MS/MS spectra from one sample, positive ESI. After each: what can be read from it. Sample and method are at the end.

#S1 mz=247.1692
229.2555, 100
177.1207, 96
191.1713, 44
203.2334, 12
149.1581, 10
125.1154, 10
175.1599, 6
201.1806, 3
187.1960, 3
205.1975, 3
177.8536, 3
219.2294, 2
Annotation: The ion is C16H23O2+. This scan alone may not settle the call. Some main peaks are unassigned, so the spectrum may be mixed. Elutes at 772 s.

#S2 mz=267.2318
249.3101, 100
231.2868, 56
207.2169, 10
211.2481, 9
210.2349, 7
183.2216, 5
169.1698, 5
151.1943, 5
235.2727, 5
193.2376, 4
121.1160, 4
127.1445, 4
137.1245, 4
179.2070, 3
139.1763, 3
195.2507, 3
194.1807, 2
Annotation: Tentative composition C17H31O2+. This scan alone may not settle the call. Some main peaks are unassigned, so the spectrum may be mixed. Elutes at 784 s.

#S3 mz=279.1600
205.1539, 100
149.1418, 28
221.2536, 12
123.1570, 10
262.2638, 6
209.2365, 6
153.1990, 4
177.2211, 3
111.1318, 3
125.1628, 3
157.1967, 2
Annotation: Tentative composition C16H23O4+. This scan alone may not settle the call. Some main peaks are unassigned, so the spectrum may be mixed. Elutes at 783 s.

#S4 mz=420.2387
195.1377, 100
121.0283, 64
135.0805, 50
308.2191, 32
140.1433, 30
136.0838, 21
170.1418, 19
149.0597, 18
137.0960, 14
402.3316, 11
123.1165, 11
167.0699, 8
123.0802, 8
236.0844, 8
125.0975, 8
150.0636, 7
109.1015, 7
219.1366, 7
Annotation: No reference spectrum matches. No confident formula. Fragments with one fitting formula: 140.1433 C9H18N+, 123.1165 C9H15+, 109.1015 C8H13+. Elutes at 826 s.

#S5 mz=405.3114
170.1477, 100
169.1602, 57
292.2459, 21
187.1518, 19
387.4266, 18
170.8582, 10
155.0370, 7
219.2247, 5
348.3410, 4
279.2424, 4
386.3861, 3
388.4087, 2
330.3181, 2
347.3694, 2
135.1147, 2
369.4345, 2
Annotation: Tentative composition C24H41N2O3+. This scan alone may not settle the call. Some main peaks are unassigned, so the spectrum may be mixed. Elutes at 829 s.

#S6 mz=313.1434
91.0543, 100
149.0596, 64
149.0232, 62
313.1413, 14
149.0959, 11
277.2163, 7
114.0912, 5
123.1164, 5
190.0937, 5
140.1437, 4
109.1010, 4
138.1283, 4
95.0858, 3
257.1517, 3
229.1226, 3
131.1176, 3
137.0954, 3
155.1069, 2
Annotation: Likely Benzyl butyl phthalate, CCCCOC(=O)c1ccccc1C(=O)OCc1ccccc1 or a close isomer (C19H20O4, [M+H]+). Likely class: Benzene and substituted derivatives. Elutes at 807 s.
Candidates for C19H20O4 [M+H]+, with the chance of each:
  Benzyl butyl phthalate, CCCCOC(=O)c1ccccc1C(=O)OCc1ccccc1 (0.71)
  not listed (0.29)
Peaks:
  m/z 91.0543 C7H7+
  m/z 123.1164 C9H15+
  m/z 149.0232 C8H5O3+
  m/z 149.0596 C9H9O2+
  m/z 149.0959 C10H13O+
  m/z 313.1413 C19H21O4+ (precursor)

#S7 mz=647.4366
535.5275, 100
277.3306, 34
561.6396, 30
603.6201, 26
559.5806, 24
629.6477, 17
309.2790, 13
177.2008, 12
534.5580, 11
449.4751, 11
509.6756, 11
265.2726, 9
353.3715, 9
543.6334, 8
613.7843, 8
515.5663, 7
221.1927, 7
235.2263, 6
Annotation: The ion is C34H63O11+. This scan alone may not settle the call. Some main peaks are unassigned, so the spectrum may be mixed. Elutes at 835 s.

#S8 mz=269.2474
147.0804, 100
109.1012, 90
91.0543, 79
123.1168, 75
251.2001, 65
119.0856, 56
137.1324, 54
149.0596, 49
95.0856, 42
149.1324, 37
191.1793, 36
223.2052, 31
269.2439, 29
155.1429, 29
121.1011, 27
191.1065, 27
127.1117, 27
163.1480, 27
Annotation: C17H33O2+; most likely C17H32O2 as [M+H]+. No structure assigned. Elutes at 811 s.
Peaks:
  m/z 91.0543 C7H7+
  m/z 95.0856 C7H11+
  m/z 109.1012 C8H13+
  m/z 119.0856 C9H11+
  m/z 121.1011 C9H13+
  m/z 123.1168 C9H15+
  m/z 127.1117 C8H15O+
  m/z 137.1324 C10H17+
  m/z 155.1429 C10H19O+
  m/z 191.1793 C14H23+ loss of C3H10O2
  m/z 223.2052 C15H27O+ loss of C2H6O

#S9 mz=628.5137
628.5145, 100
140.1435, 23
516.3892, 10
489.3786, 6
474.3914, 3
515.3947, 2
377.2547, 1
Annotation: Likely inorganic or metal-containing ion. This scan alone may not settle the call. Elutes at 750 s.

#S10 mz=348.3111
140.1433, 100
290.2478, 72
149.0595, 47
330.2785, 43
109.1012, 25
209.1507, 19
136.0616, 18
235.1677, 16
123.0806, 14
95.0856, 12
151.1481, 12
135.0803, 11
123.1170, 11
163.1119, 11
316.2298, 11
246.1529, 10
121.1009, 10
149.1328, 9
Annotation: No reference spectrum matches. No confident formula. Fragments with one fitting formula: 140.1433 C9H18N+, 123.1170 C9H15+, 121.1009 C9H13+, 109.1012 C8H13+, 95.0856 C7H11+. Elutes at 826 s.

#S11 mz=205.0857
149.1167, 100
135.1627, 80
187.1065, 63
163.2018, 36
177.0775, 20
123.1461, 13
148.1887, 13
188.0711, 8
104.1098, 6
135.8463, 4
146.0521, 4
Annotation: The ion is C12H13O3+. This scan alone may not settle the call. Some main peaks are unassigned, so the spectrum may be mixed. Elutes at 814 s.

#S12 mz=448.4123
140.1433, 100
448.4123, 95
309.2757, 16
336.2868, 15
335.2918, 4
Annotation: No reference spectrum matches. Tentative formulas, best first: C29H54NO2+ 0.31. Fragments with one fitting formula: 140.1433 C9H18N+. Elutes at 758 s.

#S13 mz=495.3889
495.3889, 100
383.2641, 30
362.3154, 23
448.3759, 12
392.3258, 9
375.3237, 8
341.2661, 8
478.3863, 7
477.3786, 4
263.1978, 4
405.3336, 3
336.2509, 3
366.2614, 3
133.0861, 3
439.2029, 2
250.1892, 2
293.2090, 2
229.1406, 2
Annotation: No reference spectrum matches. Tentative formulas, best first: C27H51N4O4+ 0.73. The first would be C27H50N4O4 as [M+H]+. Under C27H51N4O4+: fragments: 477.3786 C27H49N4O3+, 392.3258 C23H42N3O2+, 383.2641 C19H35N4O4+, 362.3154 C22H40N3O+, 263.1978 C12H27N2O4+. Neutral losses: H2O to 477.3786. Elutes at 754 s.

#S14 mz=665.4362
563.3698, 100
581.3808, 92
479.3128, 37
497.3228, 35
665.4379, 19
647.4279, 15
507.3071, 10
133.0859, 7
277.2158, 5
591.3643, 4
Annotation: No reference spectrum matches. Tentative formulas, best first: C34H66O10P+ 0.62; C36H61N2O9+ 0.36. The first would be C34H65O10P as [M+H]+. Under C34H66O10P+: fragments: 647.4279 C34H64O9P+, 591.3643 C30H56O9P+, 581.3808 C29H58O9P+, 563.3698 C29H56O8P+, 507.3071 C25H48O8P+, 497.3228 C24H50O8P+, 479.3128 C24H48O7P+, 277.2158 C18H29O2+. Neutral losses: H2O to 647.4279. Elutes at 825 s.

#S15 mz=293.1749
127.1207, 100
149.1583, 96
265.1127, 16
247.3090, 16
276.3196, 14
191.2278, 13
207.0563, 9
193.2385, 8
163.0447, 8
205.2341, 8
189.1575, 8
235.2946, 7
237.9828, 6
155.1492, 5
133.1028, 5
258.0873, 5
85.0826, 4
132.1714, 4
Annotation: The ion is C17H25O4+. This scan alone may not settle the call. Some main peaks are unassigned, so the spectrum may be mixed. Elutes at 772 s.

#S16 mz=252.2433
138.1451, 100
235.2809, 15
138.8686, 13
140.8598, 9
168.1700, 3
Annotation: The ion is C15H30N3+. This scan alone may not settle the call. Some main peaks are unassigned, so the spectrum may be mixed. Elutes at 832 s.

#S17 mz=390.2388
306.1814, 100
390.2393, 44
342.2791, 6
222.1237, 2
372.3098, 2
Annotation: C21H32N3O4+; most likely C21H31N3O4 as [M+H]+. No structure assigned. Elutes at 753 s.
Peaks:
  m/z 306.1814 C16H24N3O3+ loss of C5H8O
  m/z 390.2393 C21H32N3O4+ (precursor)

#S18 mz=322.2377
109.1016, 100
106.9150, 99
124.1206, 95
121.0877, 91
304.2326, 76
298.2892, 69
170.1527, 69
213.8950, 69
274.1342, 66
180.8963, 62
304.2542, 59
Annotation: Tentative composition C19H32NO3+. Elutes at 750 s.

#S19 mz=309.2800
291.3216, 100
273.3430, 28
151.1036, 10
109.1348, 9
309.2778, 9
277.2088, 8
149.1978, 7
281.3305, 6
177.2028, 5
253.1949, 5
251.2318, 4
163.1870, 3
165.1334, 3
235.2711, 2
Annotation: The ion is C20H37O2+. This scan alone may not settle the call. Some main peaks are unassigned, so the spectrum may be mixed. Elutes at 801 s.

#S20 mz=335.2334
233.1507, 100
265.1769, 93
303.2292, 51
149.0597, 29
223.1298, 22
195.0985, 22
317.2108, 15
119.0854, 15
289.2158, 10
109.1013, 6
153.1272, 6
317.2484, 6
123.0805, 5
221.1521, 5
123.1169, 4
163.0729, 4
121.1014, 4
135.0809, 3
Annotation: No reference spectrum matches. No confident formula. Fragments with one fitting formula: 119.0854 C9H11+, 109.1013 C8H13+. Elutes at 760 s.

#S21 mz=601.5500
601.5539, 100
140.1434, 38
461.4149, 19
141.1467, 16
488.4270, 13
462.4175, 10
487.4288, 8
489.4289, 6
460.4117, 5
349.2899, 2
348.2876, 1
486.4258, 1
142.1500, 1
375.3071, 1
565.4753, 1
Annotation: Likely inorganic or metal-containing ion. This scan alone may not settle the call. Elutes at 795 s.

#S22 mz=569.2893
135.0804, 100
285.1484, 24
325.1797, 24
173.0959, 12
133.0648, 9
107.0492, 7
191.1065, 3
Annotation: Tentatively CC(C)(c1ccc(O)cc1)c1ccc(OCC(O)COc2ccc(C(C)(C)c3ccc(OCC4CO4)cc3)cc2)cc1 or a related isomer (C36H40O6, [M+H]+). Likely class: Benzene and substituted derivatives. Elutes at 797 s.
Candidates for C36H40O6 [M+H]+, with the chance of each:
  CC1(C)c2ccc(cc2)OCC(O)COc2ccc(cc2)C(C)(C)c2ccc(cc2)OCC(O)COc2ccc1cc2 (0.30)
  CC(C)(c1ccc(O)cc1)c1ccc(OCC(O)COc2ccc(C(C)(C)c3ccc(OCC4CO4)cc3)cc2)cc1 (0.25)
  not listed (0.45)
Peaks:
  m/z 107.0492 C7H7O+
  m/z 133.0648 C9H9O+
  m/z 135.0804 C9H11O+
  m/z 173.0959 C12H13O+
  m/z 285.1484 C18H21O3+
  m/z 325.1797 C21H25O3+

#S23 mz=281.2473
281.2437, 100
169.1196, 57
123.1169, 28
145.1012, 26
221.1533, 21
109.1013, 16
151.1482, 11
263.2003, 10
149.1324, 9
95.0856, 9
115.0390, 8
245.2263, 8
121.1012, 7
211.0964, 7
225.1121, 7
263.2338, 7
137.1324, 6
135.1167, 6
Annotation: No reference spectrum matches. No confident formula. Neutral losses: 2 H2O to 245.2263. Fragments with one fitting formula: 151.1482 C11H19+, 149.1324 C11H17+, 137.1324 C10H17+, 135.1167 C10H15+, 123.1169 C9H15+, 121.1012 C9H13+, 109.1013 C8H13+, 95.0856 C7H11+. Elutes at 765 s.

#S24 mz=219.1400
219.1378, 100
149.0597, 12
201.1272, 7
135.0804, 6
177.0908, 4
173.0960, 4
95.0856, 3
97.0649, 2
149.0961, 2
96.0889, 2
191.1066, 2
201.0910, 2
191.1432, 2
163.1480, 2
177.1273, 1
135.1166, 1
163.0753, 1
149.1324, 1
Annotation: C14H19O2+; most likely C14H18O2 as [M+H]+. No structure assigned. Elutes at 761 s.
Peaks:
  m/z 95.0856 C7H11+
  m/z 97.0649 C6H9O+
  m/z 135.0804 C9H11O+ loss of C5H8O
  m/z 135.1166 C10H15+ loss of C4H4O2
  m/z 149.0597 C9H9O2+ loss of C5H10
  m/z 149.0961 C10H13O+ loss of C4H6O
  m/z 149.1324 C11H17+ loss of C3H2O2
  m/z 163.0753 C10H11O2+ loss of C4H8
  m/z 163.1480 C12H19+ loss of C2O2
  m/z 173.0960 C12H13O+ loss of C2H6O
  m/z 177.0908 C11H13O2+ loss of C3H6
  m/z 177.1273 C12H17O+ loss of C2H2O
  m/z 191.1066 C12H15O2+ loss of C2H4
  m/z 191.1432 C13H19O+ loss of CO
  m/z 201.1272 C14H17O+ loss of H2O
  m/z 219.1378 C14H19O2+ (precursor)

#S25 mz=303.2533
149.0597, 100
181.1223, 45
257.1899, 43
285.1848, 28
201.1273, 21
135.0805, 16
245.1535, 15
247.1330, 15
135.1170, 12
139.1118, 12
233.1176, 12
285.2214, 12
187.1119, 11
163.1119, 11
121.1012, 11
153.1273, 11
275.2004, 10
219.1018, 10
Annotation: Tentative composition C17H35O4+. This scan alone may not settle the call. Elutes at 821 s.

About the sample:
Species: Homo sapiens
Instrument: LTQ Orbitrap Velos
Sample metadata: time: 24 h; material: primary human airway epithelial cells; treatment: icMERS-CoV infection; method: lipidomics LC-MS/MS positive mode, HSS T3 column, LTQ Orbitrap Velos
Dataset: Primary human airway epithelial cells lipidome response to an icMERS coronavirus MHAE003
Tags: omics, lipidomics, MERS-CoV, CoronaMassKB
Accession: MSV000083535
